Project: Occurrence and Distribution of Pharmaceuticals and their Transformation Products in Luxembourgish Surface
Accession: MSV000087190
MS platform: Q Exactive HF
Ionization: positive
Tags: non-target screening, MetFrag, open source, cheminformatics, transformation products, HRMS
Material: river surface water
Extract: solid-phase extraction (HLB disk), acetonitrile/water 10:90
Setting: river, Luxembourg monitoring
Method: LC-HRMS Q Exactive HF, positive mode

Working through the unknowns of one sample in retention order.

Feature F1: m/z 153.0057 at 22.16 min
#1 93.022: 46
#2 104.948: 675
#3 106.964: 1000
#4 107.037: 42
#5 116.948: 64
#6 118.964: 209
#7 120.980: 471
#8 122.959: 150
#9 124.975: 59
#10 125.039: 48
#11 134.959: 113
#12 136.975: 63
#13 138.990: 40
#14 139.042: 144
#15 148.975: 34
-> Reads as inorganic or metal-containing ion.

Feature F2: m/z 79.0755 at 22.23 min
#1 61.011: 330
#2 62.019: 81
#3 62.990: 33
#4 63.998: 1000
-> Tentative composition C3H11O2+. Another ion of the same compound would help confirm this.

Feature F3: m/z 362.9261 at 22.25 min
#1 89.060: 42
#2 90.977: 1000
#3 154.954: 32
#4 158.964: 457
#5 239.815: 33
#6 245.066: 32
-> Likely salt cluster ion: C5H5O10Na6+.

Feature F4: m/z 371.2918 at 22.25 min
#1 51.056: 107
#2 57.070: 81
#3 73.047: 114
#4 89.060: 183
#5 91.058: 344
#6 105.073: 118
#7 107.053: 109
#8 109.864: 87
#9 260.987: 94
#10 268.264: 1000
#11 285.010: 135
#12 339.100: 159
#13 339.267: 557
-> Precursor loses CH4O to 339.267. Fragments with one fitting formula: 89.060 C4H9O2+, 57.070 C4H9+. Possible markers: 89.060 (polyethylene glycol unit).

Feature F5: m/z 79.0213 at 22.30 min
#1 61.011: 216 [C2H5S+]
#2 62.019: 57
#3 62.990: 23
#4 63.998: 661
#5 79.021: 1000 [precursor]
-> C2H6OS, seen as [M+H]+; assigned to Dimethyl sulfoxide, C[S+](C)[O-].
Possible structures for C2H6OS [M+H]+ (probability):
  Dimethyl sulfoxide, C[S+](C)[O-] (90%)
  something else (10%)

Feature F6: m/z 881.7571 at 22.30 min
#1 67.054: 160 [C5H7+]
#2 69.070: 226 [C5H9+]
#3 71.086: 231 [C5H11+]
#4 81.070: 329 [C6H9+]
#5 83.086: 275 [C6H11+]
#6 85.101: 169 [C6H13+]
#7 93.070: 59 [C7H9+]
#8 95.086: 571 [C7H11+]
#9 97.101: 214 [C7H13+]
#10 107.086: 42 [C8H11+]
#11 109.101: 321 [C8H13+]
#12 111.081: 31
#13 111.117: 101 [C8H15+]
#14 121.101: 167 [C9H13+]
#15 123.117: 141 [C9H15+]
#16 125.133: 40 [C9H17+]
#17 135.117: 157 [C10H15+]
#18 137.133: 69 [C10H17+]
#19 149.133: 79 [C11H17+]
#20 151.149: 55 [C11H19+]
#21 153.127: 28
#22 165.164: 47 [C12H21+]
#23 184.074: 35
#24 239.238: 132 [C16H31O+]
#25 247.242: 69 [C18H31+]
#26 265.253: 169 [C18H33O+]
#27 305.246: 30
#28 575.505: 85
#29 577.521: 889
#30 579.535: 63
#31 597.486: 78 [C37H66NaO4+]
#32 599.502: 667
#33 601.520: 42
#34 603.537: 249 [C39H71O4+]
#35 625.518: 256 [C39H70NaO4+]
#36 881.759: 1000 [precursor]
-> Likely formula C55H102O6 ([M+Na]+, ion C55H102NaO6+). Likely class: Glycerolipids.

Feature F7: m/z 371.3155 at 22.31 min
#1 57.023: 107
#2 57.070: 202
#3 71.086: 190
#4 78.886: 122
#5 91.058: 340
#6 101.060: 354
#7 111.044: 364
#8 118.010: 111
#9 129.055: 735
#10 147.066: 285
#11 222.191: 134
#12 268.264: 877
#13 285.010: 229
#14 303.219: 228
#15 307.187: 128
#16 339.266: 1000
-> Ion formula C22H43O4+; adduct and structure open.

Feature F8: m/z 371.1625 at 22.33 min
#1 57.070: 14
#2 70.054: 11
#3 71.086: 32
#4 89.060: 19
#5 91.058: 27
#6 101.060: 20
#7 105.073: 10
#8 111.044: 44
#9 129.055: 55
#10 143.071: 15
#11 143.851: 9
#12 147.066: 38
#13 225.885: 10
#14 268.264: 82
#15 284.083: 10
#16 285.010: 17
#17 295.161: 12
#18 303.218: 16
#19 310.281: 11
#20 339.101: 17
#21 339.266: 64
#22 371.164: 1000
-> Reads as siloxane background ion. This scan alone may not settle the call.

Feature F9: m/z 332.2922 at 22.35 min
#1 78.936: 15
#2 91.055: 28 [C7H7+]
#3 94.065: 370 [C6H8N+]
#4 109.888: 14
#5 119.086: 25 [C9H11+]
#6 164.210: 18
#7 169.901: 17
#8 212.237: 19 [C14H30N+]
#9 332.295: 1000 [precursor]
-> Tentatively the lipid FA 20:1 amide (C20H39NO, [M+Na]+). Another ion of the same compound would help confirm this.

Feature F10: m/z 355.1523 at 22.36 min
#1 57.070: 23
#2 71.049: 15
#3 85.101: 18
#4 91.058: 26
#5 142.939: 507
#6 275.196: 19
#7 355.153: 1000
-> Formula candidates: C15H32O3PS2+, score 0.11.

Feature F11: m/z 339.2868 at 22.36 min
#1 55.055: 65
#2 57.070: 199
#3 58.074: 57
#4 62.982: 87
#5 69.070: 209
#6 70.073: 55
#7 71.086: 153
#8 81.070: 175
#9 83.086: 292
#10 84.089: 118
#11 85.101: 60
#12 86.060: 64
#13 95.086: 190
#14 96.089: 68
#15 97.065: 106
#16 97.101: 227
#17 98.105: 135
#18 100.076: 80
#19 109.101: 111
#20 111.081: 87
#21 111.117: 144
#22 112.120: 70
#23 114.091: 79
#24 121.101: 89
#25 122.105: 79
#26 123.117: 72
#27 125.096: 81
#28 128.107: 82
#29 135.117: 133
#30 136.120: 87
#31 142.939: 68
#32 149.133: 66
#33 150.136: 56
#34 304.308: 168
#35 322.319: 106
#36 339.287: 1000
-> Fragments with one fitting formula: 135.117 C10H15+, 128.107 C7H14NO+, 123.117 C9H15+, 121.101 C9H13+, 114.091 C6H12NO+, 111.117 C8H15+, 111.081 C7H11O+, 109.101 C8H13+, 100.076 C5H10NO+, 97.101 C7H13+, 97.065 C6H9O+, 95.086 C7H11+, 86.060 C4H8NO+, 85.101 C6H13+, 83.086 C6H11+, 81.070 C6H9+, 71.086 C5H11+, 69.070 C5H9+, 57.070 C4H9+, 55.055 C4H7+.

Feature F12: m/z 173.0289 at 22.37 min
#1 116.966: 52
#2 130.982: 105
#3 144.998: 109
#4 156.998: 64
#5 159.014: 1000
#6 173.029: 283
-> Precursor loses C2H4 to 144.998, C3H6 to 130.982.

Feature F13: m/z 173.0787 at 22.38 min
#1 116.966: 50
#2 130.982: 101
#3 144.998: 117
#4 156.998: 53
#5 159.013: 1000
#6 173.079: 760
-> Tentative composition C6H14NaO4+. Another ion of the same compound would help confirm this. Much of the strong signal is not assigned to this ion.

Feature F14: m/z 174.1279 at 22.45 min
#1 78.946: 6
#2 89.903: 6
#3 95.084: 6
#4 118.065: 17 [C8H8N+]
#5 132.081: 106 [C9H10N+]
#6 145.089: 22 [C10H11N+•]
#7 145.997: 11
#8 158.096: 8 [C11H12N+]
#9 159.104: 21 [C11H13N+•]
#10 160.013: 58
#11 174.128: 1000 [precursor]
-> Tentatively 2,2,4-Trimethyl-1,2-dihydroquinoline, CC1=CC(C)(C)Nc2ccccc21 (C12H15N, [M+H]+).
Possible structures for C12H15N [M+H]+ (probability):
  2,2,4-Trimethyl-1,2-dihydroquinoline, CC1=CC(C)(C)Nc2ccccc21 (67%)
  something else (33%)

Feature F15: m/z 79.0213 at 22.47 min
#1 61.011: 229 [C2H5S+]
#2 62.019: 56
#3 62.990: 22
#4 63.998: 675
#5 79.021: 1000 [precursor]
-> C2H6OS, seen as [M+H]+; assigned to Dimethyl sulfoxide, C[S+](C)[O-].
Possible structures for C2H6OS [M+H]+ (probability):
  Dimethyl sulfoxide, C[S+](C)[O-] (90%)
  something else (10%)

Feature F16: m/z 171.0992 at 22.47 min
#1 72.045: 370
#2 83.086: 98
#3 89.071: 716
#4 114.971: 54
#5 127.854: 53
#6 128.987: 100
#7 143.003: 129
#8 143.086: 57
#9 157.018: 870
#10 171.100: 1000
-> No annotation.
